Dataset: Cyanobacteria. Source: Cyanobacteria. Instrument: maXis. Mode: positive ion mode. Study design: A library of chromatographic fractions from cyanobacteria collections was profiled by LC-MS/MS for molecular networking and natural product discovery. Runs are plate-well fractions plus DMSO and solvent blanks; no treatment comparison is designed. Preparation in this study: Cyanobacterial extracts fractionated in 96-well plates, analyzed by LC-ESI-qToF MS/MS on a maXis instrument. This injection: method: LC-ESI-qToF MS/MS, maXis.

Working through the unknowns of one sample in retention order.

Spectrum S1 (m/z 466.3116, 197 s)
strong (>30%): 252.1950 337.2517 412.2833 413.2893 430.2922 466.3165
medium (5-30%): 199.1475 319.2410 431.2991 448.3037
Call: Tentatively glycocholic acid, CC(CCC(=O)NCC(=O)O)C1CCC2C3C(O)CC4CC(O)CCC4(C)C3CC(O)C12C or a related isomer (C26H43NO6, [M+H]+). (p = 0.64).
Peaks:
199.1475: C15H19+
252.1950: C15H26NO2+
319.2410: C24H31+
337.2517: C24H33O+
412.2833: C26H38NO3+ (3 H2O lost)
430.2922: C26H40NO4+ (2 H2O lost)
448.3037: C26H42NO5+ (H2O lost)
466.3165: C26H44NO6+ (precursor)

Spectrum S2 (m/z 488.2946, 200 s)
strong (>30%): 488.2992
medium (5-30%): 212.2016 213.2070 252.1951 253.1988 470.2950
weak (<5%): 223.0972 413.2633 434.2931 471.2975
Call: Ion formula probably C26H43NNaO6+. This scan alone may not settle the call. (p = 0.65).
Peaks:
212.2016: C13H26NO+
223.0972: C12H15O4+
413.2633: C24H38NaO4+ (C2H5NO2 lost)
434.2931: C25H40NO5+ (CH3NaO lost)
488.2992: C26H43NNaO6+ (precursor)

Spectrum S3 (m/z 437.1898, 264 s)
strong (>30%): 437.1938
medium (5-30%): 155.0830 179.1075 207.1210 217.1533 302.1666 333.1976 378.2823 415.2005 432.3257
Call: Ion formula probably C24H30NaO6+. Another ion of the same compound would help confirm this.

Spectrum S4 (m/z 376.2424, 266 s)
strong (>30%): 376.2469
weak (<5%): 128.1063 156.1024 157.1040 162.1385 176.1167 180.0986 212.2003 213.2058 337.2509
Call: Ion formula probably C20H35NNaO4+. Another ion of the same compound would help confirm this. (p = 0.74).
Peaks:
128.1063: C7H14NO+
156.1024: C8H14NO2+
180.0986: C8H15NNaO2+
212.2003: C13H26NO+
376.2469: C20H35NNaO4+ (precursor)

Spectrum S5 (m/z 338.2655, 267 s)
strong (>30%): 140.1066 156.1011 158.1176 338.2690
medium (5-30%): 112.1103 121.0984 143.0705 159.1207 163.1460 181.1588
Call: Ion formula probably C20H36NO3+. (p = 0.82).
Peaks:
112.1103: C7H14N+
140.1066: C8H14NO+
143.0705: C7H11O3+
156.1011: C8H14NO2+
158.1176: C8H16NO2+
181.1588: C12H21O+
338.2690: C20H36NO3+ (precursor)
Chance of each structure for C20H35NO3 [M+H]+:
Palmyrolide A, CC1CCCC(=O)N(C)C=CCCC(C)C(=O)OC(C(C)(C)C)C1 0.19
not listed 0.81

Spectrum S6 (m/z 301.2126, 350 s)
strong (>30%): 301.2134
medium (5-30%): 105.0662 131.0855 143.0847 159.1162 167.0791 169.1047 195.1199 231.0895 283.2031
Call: Ion formula probably C18H30NaO2+. Another ion of the same compound would help confirm this. (p = 0.70).
Peaks:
131.0855: C10H11+
283.2031: C18H28NaO+ (H2O lost)
301.2134: C18H30NaO2+ (precursor)

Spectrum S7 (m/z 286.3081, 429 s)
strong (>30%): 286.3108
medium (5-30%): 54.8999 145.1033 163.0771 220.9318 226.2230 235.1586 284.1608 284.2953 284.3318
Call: Ion formula probably C18H40NO+. This scan alone may not settle the call.

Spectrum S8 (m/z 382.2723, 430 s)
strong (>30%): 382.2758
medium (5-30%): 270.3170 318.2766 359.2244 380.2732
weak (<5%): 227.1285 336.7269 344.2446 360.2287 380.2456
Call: Ion formula C23H37NNaO2+; adduct and structure open. Another ion of the same compound would help confirm this.

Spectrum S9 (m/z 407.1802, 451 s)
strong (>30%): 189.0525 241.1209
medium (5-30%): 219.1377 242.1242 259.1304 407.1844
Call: C23H28NaO5+; most likely C23H28O5 as [M+Na]+. No structure assigned. (p = 0.80)

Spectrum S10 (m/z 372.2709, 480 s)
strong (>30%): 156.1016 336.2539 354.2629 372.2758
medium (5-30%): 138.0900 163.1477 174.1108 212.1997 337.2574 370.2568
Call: Ion formula probably C20H38NO5+. (p = 0.82).
Peaks:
138.0900: C8H12NO+
156.1016: C8H14NO2+
163.1477: C12H19+
174.1108: C8H16NO3+
212.1997: C13H26NO+
336.2539: C20H34NO3+ (2 H2O lost)
354.2629: C20H36NO4+ (H2O lost)
372.2758: C20H38NO5+ (precursor)

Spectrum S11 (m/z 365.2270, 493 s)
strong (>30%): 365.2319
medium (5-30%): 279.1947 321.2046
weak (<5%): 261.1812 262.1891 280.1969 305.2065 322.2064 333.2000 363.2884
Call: Ion formula probably C19H34NaO5+. This scan alone may not settle the call. (p = 0.71).
Peaks:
261.1812: C15H26NaO2+
305.2065: C17H30NaO3+ (C2H4O2 lost)
333.2000: C18H30NaO4+ (CH4O lost)
365.2319: C19H34NaO5+ (precursor)

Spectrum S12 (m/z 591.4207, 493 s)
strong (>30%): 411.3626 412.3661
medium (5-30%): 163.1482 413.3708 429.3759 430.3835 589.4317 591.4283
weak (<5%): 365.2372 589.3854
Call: Tentatively CCC(CCC(C)C1CCC2C3C(=O)C=C4CC(OC5OC(CO)C(O)C(O)C5O)CCC4(C)C3CCC12C)C(C)C or a related isomer (C35H58O7, [M+H]+). Class: Steroids and steroid derivatives. (p = 0.55).
Peaks:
163.1482: C12H19+
411.3626: C29H47O+
429.3759: C29H49O2+
591.4283: C35H59O7+ (precursor)
Chance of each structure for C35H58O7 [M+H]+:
CCC(CCC(C)C1CCC2C3C(=O)C=C4CC(OC5OC(CO)C(O)C(O)C5O)CCC4(C)C3CCC12C)C(C)C 0.55
not listed 0.45

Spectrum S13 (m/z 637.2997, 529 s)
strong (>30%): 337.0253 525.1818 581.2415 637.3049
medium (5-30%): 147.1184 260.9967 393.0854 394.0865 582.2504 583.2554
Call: C33H51O8P2+; most likely C33H50O8P2 as [M+H]+. No structure assigned. (p = 0.74).
Peaks:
147.1184: C11H15+
393.0854: C15H23O8P2+
525.1818: C25H35O8P2+
581.2415: C29H43O8P2+ (C4H8 lost)
583.2554: C29H45O8P2+ (C4H6 lost)
637.3049: C33H51O8P2+ (precursor)
Chance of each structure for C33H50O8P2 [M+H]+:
CC(C)(C)c1ccc(OP2(=O)OCC3(CO2)COP(=O)(Oc2ccc(C(C)(C)C)cc2C(C)(C)C)OC3)c(C(C)(C)C)c1 0.48
not listed 0.52

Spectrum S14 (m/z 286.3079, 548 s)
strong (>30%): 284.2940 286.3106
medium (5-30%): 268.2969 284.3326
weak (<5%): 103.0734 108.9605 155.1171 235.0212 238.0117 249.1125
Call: Ion formula C18H40NO+; adduct and structure open. This scan alone may not settle the call.

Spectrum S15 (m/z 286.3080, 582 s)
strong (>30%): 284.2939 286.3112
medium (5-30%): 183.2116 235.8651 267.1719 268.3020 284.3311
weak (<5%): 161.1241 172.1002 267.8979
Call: Ion formula probably C18H40NO+. This scan alone may not settle the call.

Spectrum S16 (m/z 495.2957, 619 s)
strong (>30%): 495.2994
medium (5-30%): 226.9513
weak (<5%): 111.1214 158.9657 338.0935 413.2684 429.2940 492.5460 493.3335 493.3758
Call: Ion formula C29H45NaO3P+; adduct and structure open. Another ion of the same compound would help confirm this.

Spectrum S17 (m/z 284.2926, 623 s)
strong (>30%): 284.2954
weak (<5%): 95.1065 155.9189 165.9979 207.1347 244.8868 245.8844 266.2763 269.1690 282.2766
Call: Ion formula probably C18H38NO+. This scan alone may not settle the call.

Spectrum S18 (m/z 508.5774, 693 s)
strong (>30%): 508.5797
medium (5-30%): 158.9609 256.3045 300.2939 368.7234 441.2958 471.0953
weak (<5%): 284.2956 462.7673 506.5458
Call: Ion formula probably C35H74N+. This scan alone may not settle the call.

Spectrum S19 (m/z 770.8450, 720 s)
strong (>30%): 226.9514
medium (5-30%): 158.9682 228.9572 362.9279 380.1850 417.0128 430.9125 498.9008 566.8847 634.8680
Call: Probably not a sample metabolite as such: salt cluster ion, C11H7O18F6Na10+. This scan alone may not settle the call. (p = 0.70)

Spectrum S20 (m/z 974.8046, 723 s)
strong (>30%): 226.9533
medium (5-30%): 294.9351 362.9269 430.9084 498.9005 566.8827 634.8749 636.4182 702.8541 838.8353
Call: Probably not a sample metabolite as such: salt cluster ion, C14H14O28Na15+. This scan alone may not settle the call. (p = 0.67)

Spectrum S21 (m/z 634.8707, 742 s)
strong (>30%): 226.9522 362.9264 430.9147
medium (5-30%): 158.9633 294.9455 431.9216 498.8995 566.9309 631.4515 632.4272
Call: Reads as inorganic or metal-containing ion. (p = 0.80)
